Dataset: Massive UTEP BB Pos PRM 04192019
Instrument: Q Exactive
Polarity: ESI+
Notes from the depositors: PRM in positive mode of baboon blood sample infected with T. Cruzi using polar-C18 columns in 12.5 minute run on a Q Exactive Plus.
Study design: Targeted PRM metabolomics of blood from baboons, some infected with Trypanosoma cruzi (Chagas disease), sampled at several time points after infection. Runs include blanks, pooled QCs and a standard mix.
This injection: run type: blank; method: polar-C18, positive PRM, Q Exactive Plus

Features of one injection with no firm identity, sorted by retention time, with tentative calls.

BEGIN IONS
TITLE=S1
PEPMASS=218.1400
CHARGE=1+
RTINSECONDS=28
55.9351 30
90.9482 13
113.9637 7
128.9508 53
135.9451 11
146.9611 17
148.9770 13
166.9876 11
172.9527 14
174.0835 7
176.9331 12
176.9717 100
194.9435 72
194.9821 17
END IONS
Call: Composition C10H20NO4+; not identified further. A better scan would help confirm this. Some main peaks are unassigned, so the spectrum may be mixed.

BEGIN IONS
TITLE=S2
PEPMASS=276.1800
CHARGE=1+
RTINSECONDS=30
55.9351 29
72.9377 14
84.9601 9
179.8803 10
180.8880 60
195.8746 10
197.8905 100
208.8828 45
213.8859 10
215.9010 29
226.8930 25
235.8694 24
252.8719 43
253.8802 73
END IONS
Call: Likely inorganic or metal-containing ion.

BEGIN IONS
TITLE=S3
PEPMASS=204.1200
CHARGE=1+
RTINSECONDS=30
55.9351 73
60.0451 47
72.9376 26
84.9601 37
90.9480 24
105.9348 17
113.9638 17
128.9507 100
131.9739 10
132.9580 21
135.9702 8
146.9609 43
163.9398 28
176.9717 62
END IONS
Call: Likely inorganic or metal-containing ion.

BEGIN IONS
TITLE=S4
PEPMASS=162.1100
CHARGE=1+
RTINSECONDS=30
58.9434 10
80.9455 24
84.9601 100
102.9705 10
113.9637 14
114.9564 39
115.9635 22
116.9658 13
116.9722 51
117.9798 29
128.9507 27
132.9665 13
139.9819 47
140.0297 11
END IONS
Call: Likely inorganic or metal-containing ion.

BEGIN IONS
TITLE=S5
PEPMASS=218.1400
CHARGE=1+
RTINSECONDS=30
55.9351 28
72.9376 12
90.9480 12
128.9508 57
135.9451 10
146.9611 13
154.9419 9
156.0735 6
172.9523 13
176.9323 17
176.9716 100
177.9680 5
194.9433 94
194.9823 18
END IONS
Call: Composition C10H20NO4+; not identified further. A better scan would help confirm this. Some main peaks are unassigned, so the spectrum may be mixed.

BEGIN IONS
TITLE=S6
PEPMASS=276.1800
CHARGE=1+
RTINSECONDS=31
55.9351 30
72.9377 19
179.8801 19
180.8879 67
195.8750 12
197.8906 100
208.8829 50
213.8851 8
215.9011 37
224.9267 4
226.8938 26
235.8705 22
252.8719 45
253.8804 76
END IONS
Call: Likely inorganic or metal-containing ion.

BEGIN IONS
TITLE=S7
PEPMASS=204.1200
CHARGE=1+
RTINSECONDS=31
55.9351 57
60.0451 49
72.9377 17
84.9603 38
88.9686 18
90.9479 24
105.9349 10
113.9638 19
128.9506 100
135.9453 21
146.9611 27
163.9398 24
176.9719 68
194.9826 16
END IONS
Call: Likely inorganic or metal-containing ion.

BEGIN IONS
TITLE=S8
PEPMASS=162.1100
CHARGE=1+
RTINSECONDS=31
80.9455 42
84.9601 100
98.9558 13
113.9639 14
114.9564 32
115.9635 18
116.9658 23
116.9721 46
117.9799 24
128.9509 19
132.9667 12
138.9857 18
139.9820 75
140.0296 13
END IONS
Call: Likely inorganic or metal-containing ion.

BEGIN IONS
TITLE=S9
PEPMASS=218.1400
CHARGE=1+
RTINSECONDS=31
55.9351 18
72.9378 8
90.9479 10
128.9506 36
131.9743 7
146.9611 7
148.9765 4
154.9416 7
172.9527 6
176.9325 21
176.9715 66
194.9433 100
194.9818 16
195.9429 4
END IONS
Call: Composition C10H20NO4+; not identified further. A better scan would help confirm this. Some main peaks are unassigned, so the spectrum may be mixed.

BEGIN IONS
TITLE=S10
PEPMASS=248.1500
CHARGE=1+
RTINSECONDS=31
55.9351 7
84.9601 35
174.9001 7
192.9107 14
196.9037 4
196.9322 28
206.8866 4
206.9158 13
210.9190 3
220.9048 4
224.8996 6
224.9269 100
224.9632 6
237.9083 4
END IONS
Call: Likely inorganic or metal-containing ion.

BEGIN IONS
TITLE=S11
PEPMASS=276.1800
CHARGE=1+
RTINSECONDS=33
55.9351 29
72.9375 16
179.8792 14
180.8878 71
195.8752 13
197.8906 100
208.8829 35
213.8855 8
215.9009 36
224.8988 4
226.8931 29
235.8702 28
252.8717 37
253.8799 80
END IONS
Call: Likely inorganic or metal-containing ion.

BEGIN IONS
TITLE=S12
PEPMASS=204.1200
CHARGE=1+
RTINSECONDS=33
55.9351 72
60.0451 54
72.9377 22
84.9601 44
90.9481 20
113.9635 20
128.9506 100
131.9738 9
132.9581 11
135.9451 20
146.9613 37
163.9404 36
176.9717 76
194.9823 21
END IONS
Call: Likely inorganic or metal-containing ion.

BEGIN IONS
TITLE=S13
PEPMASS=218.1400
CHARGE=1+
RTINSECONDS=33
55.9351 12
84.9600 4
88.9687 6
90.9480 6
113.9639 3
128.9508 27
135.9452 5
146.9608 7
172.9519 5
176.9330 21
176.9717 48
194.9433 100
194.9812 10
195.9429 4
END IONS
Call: Composition C10H20NO4+; not identified further. A better scan would help confirm this. Some main peaks are unassigned, so the spectrum may be mixed.

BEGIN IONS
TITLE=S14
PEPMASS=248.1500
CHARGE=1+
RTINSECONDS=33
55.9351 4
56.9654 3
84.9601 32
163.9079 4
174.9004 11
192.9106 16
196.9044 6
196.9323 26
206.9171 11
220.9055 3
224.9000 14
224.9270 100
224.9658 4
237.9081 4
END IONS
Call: Likely inorganic or metal-containing ion.

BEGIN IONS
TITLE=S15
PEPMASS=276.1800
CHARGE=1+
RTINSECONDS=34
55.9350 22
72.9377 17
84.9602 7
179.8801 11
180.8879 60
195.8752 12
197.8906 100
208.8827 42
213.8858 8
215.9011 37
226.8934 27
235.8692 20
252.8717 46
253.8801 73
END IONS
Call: Likely inorganic or metal-containing ion.
